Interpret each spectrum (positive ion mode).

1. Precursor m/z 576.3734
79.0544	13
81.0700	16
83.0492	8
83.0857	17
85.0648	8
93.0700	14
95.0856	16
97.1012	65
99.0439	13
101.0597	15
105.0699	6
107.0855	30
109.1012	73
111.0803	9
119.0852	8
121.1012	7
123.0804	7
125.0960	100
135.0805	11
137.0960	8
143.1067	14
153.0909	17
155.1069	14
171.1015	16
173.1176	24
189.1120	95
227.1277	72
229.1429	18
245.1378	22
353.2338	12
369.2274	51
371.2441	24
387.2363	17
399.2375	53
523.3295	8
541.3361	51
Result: Precursor loses H2O + NH3 to 541.3361. Tentative composition C29H54NO10+. Eluted at 5.5 min.

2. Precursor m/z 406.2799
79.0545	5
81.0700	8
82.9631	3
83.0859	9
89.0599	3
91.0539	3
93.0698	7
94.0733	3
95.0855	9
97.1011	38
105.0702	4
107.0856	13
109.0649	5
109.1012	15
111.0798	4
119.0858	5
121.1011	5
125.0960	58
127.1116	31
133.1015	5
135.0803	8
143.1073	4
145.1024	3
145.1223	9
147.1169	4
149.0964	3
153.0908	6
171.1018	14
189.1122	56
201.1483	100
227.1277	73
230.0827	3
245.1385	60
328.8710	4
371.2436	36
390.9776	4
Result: Precursor loses H2O + NH3 to 371.2436. Tentative composition C20H40NO7+. Eluted at 5.5 min.

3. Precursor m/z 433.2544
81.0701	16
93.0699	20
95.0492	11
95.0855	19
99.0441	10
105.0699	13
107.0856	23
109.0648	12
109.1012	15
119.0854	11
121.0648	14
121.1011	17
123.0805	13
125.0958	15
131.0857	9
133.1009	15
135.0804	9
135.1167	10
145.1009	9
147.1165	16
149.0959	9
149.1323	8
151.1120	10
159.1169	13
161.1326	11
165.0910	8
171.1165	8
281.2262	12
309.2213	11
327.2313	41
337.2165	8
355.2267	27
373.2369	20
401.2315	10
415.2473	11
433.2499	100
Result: Fragments with one fitting formula: 147.1165 C11H15+, 133.1009 C10H13+, 121.1011 C9H13+, 109.1012 C8H13+, 107.0856 C8H11+, 95.0855 C7H11+, 93.0699 C7H9+, 81.0701 C6H9+. Ranked ion formulas (unconfirmed): C23H38NaO6+ (100% of fragment height). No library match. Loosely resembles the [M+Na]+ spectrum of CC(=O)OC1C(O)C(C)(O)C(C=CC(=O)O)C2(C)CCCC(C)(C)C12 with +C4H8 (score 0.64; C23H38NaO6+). Eluted at 5.5 min.

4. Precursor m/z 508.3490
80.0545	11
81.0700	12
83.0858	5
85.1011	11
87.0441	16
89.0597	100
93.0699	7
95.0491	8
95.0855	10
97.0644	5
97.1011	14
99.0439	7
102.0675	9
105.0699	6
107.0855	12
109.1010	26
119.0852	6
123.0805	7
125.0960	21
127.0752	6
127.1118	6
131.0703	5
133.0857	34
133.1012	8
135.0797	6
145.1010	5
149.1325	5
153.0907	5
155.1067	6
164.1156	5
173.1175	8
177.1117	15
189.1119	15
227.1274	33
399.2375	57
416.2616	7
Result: Fragments with one fitting formula: 133.0857 C6H13O3+, 125.0960 C8H13O+, 109.1010 C8H13+, 107.0855 C8H11+, 97.1011 C7H13+, 89.0597 C4H9O2+, 87.0441 C4H7O2+, 81.0700 C6H9+. Commonly read as 133.0857 (polyethylene glycol unit), 89.0597 (polyethylene glycol unit), though other structures fit. Ranked ion formulas (unconfirmed): C25H50NO9+ (84% of fragment height). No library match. Eluted at 5.5 min.

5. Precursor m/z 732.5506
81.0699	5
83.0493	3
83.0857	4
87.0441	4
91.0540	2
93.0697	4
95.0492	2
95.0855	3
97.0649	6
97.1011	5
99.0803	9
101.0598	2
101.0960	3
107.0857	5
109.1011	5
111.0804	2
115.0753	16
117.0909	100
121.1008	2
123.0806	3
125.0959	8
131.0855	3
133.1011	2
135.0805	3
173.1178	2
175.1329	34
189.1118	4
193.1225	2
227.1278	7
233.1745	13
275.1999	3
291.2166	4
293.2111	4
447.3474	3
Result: [M+NH4]+ of C36H74O13; best candidate, uncertain: PPG (12), CC(O)COC(C)COC(C)COC(C)COC(C)COC(C)COC(C)COC(C)COC(C)COC(C)COC(C)COC(C)CO. A better scan would help confirm this. Confidence 0.54. Eluted at 5.5 min.
Ranked candidates for C36H74O13 [M+NH4]+: PPG (12), CC(O)COC(C)COC(C)COC(C)COC(C)COC(C)COC(C)COC(C)COC(C)COC(C)COC(C)COC(C)CO: 0.54; OCCCOCCCOCCCOCCCOCCCOCCCOCCCOCCCOCCCOCCCOCCCOCCCO: 0.04; something else: 0.42

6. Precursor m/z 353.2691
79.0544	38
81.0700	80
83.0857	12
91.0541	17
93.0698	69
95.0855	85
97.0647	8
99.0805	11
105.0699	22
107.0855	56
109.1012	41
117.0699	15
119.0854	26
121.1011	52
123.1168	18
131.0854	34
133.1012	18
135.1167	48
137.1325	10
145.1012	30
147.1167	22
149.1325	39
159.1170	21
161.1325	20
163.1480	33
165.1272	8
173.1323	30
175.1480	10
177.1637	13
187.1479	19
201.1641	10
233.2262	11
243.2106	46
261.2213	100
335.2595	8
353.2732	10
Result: Tentatively the lipid MG 18:3 (C21H36O4, [M+H]+). Confidence 0.57. Eluted at 5.5 min.

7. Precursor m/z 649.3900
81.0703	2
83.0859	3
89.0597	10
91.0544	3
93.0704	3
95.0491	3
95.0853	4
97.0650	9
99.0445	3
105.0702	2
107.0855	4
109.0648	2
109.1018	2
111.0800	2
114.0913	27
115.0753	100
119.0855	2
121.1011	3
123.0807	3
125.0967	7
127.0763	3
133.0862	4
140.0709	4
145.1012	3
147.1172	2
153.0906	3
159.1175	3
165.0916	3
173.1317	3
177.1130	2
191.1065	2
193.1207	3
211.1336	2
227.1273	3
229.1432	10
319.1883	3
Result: Fragments with one fitting formula: 125.0967 C8H13O+, 115.0753 C6H11O2+, 114.0913 C6H12NO+, 97.0650 C6H9O+, 89.0597 C4H9O2+. No confident formula. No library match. Eluted at 5.5 min.

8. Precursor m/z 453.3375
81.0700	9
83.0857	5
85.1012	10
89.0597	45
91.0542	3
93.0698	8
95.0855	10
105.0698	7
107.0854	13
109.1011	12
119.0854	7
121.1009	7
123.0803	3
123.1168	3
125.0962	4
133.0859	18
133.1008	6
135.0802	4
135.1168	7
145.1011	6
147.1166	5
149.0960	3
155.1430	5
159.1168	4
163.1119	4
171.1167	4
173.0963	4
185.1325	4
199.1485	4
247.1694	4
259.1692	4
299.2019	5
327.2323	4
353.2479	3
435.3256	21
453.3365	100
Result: Precursor loses H2O to 435.3256. The ion is C30H45O3+. A better scan would help confirm this. Confidence 0.96. Eluted at 5.5 min.

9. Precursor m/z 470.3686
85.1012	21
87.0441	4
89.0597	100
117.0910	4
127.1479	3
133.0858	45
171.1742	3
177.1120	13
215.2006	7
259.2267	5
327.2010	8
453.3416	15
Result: Precursor loses NH3 to 453.3416. [M+NH4]+ of C23H48O8; best candidate, uncertain: CCCCCCCCCOCCOCCOCCOCCOCCOCCOCCO. Confidence 0.62. Eluted at 5.5 min.
Ranked candidates for C23H48O8 [M+NH4]+: CCCCCCCCCOCCOCCOCCOCCOCCOCCOCCO: 0.62; something else: 0.38

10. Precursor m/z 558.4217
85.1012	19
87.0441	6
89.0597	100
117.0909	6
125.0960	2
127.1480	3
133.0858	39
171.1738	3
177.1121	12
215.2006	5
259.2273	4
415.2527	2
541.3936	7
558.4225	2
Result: [M+NH4]+ of C27H56O10; best candidate, uncertain: CCCCCCCCCOCCOCCOCCOCCOCCOCCOCCOCCOCCO. Confidence 0.70. Eluted at 5.5 min.
Ranked candidates for C27H56O10 [M+NH4]+: CCCCCCCCCOCCOCCOCCOCCOCCOCCOCCOCCOCCO: 0.70; something else: 0.30

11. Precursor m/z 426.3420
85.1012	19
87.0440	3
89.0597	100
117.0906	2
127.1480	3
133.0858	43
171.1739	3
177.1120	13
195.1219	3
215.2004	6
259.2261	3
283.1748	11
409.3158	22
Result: Precursor loses NH3 to 409.3158. [M+NH4]+ of C21H44O7; best candidate, uncertain: CCCCCCCCCOCCOCCOCCOCCOCCOCCO. Likely class: Organooxygen compounds. Confidence 0.66. Eluted at 5.5 min.
Ranked candidates for C21H44O7 [M+NH4]+: CCCCCCCCCOCCOCCOCCOCCOCCOCCO: 0.66; something else: 0.34

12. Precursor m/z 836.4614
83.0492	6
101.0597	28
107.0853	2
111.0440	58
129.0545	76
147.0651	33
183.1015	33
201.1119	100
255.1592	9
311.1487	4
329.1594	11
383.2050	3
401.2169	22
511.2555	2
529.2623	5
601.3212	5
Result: C40H70NO17+; most likely C40H66O17 as [M+NH4]+. No structure assigned. Confidence 0.81. Eluted at 5.6 min.
Ranked candidates for C40H66O17 [M+NH4]+: O=C(O)CCCCC(=O)OCCCCOC(=O)CCCCC(=O)OCCCCOC(=O)CCCCC(=O)OCCCCOC(=O)CCCCC(=O)OCCCCO (in silico): 0.20; something else: 0.80

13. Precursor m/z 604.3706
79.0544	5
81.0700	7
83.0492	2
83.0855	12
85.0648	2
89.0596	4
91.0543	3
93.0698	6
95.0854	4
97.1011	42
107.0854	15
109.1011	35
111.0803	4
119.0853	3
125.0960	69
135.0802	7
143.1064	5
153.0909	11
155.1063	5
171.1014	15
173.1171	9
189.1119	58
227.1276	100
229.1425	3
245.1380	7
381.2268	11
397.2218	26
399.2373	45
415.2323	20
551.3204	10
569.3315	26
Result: Precursor loses H2O + NH3 to 569.3315. Tentative composition C30H54NO11+. Eluted at 5.6 min.

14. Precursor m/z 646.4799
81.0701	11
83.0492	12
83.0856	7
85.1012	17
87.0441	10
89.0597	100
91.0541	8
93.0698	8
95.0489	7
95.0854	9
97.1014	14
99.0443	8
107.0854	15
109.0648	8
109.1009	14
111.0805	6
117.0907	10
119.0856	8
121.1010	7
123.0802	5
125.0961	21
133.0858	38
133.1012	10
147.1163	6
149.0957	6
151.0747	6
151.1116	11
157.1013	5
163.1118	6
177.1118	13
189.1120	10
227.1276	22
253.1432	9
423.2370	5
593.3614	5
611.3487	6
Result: Fragments with one fitting formula: 133.0858 C6H13O3+, 125.0961 C8H13O+, 109.1009 C8H13+, 107.0854 C8H11+, 97.1014 C7H13+, 89.0597 C4H9O2+, 85.1012 C6H13+, 83.0492 C5H7O+. Commonly read as 133.0858 (polyethylene glycol unit), 89.0597 (polyethylene glycol unit), though other structures fit. Ranked ion formulas (unconfirmed): C35H69NO7P+ (100% of fragment height). If right, neutral C35H68NO7P, [M+H]+. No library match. Eluted at 5.6 min.

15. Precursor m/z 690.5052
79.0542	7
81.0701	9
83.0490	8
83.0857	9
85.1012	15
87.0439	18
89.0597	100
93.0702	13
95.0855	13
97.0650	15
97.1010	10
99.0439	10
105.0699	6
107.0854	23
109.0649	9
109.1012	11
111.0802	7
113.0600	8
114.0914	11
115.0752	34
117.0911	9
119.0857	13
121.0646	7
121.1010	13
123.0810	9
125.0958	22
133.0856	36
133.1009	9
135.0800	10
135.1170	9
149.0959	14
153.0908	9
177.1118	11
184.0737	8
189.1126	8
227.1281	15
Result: Fragments with one fitting formula: 133.0856 C6H13O3+, 125.0958 C8H13O+, 115.0752 C6H11O2+, 107.0854 C8H11+, 97.0650 C6H9O+, 89.0597 C4H9O2+, 87.0439 C4H7O2+, 85.1012 C6H13+. Commonly read as 133.0856 (polyethylene glycol unit), 89.0597 (polyethylene glycol unit), though other structures fit. Ranked ion formulas (unconfirmed): C37H73NO8P+ (100% of fragment height). If right, neutral C37H72NO8P, [M+H]+. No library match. Eluted at 5.6 min.

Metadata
Species named by the depositors: Homo sapiens
Mass spectrometer: Q Exactive
Material: surface swab
Setting: house
Extract: ethanol
Dataset: Homechem LCMS data
